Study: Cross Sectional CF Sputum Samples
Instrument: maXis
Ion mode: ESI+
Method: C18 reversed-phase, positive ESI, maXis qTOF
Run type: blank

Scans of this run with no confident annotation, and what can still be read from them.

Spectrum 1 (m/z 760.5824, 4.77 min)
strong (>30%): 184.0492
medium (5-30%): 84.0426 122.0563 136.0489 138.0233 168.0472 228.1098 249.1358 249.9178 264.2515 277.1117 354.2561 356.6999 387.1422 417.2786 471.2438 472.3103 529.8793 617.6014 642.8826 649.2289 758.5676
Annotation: Tentatively the lipid PC 34:1 (C42H82NO8P, [M+H]+). This scan alone may not settle the call. Estimated probability 0.65.
Peak formulas, by exact mass: 249.1358 C14H19NO3+•

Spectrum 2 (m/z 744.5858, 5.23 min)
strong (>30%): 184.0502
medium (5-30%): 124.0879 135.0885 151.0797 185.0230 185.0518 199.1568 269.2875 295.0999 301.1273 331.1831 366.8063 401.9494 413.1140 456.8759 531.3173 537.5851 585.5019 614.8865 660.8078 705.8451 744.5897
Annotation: Tentative formulas, best first: C42H83NO7P+ 0.09. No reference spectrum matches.

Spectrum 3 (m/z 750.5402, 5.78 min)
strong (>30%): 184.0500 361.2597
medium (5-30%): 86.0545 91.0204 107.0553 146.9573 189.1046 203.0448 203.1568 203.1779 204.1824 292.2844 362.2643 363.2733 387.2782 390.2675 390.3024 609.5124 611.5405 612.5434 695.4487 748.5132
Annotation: Tentative composition C43H77NO7P+. The call may need more than this one scan.

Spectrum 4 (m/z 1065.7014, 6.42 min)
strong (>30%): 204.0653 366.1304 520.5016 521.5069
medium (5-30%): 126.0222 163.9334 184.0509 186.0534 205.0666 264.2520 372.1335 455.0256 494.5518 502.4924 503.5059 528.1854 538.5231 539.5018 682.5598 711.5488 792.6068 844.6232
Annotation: Tentative composition C54H101N2O18+. Estimated probability 0.61.
Peak formulas, by exact mass: 184.0509 C12H8O2+• | 186.0534 C8H10O5+• | 204.0653 C11H10NO3+ | 366.1304 C18H22O8+• | 682.5598 C40H76NO7+
Chance of each structure: GA2 d18:1/16:0, CCCCCCCCCCCCCC=CC(O)C(COC1OC(CO)C(OC2OC(CO)C(OC3OC(CO)C(O)C(O)C3NC(C)=O)C(O)C2O)C(O)C1O)NC(=O)CCCCCCCCCCCCCCC as [M+H]+ 20% | CCCCCCCCCCCCCC=CC(O)C(COC1OC(CO)C(OC2OC(CO)C(O)C(OC3OC(CO)C(O)C(O)C3NC(C)=O)C2O)C(O)C1O)NC(=O)CCCCCCCCCCCCCCC as [M+H]+ 9% | CCCC=CCCCCCCCC(=O)NC(COC1OC(CO)C(OC2OC(CO)C(OC3OC(CO)C(O)C(O)C3O)C(O)C2O)C(O)C1O)C(O)C=CCCC=CCCCCCCCCCCCCCC as [M+NH4]+ 4% | GA2 d18:0/16:1, CCCCCCCCCC=CCCCCC(=O)NC(COC1OC(CO)C(OC2OC(CO)C(OC3OC(CO)C(O)C(O)C3NC(C)=O)C(O)C2O)C(O)C1O)C(O)CCCCCCCCCCCCCCC as [M+H]+ 4% | GA2 d20:1/14:0, CCCCCCCCCCCCCCCC=CC(O)C(COC1OC(CO)C(OC2OC(CO)C(OC3OC(CO)C(O)C(O)C3NC(C)=O)C(O)C2O)C(O)C1O)NC(=O)CCCCCCCCCCCCC as [M+H]+ 3% | not listed 60%

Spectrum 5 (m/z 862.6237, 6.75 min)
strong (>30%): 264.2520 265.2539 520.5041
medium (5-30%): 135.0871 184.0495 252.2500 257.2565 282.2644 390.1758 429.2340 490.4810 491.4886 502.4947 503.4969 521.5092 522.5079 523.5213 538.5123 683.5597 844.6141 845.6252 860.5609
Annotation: Composition C46H88NO13+; not identified further.

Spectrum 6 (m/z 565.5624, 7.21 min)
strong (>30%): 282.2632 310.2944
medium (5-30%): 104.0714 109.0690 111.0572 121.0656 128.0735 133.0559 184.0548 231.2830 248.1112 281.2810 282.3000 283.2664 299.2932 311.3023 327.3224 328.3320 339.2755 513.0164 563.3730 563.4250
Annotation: Fragments with one fitting formula: 121.0656 C8H9O+, 104.0714 C4H10NO2+. No formula scored well. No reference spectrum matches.

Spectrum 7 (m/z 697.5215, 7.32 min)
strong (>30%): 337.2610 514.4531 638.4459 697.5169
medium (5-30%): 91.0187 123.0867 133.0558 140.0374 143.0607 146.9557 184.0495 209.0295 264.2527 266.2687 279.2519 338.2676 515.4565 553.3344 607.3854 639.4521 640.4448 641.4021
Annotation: Mass differences fit C3H9N to 638.4459. No formula scored well. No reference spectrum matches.
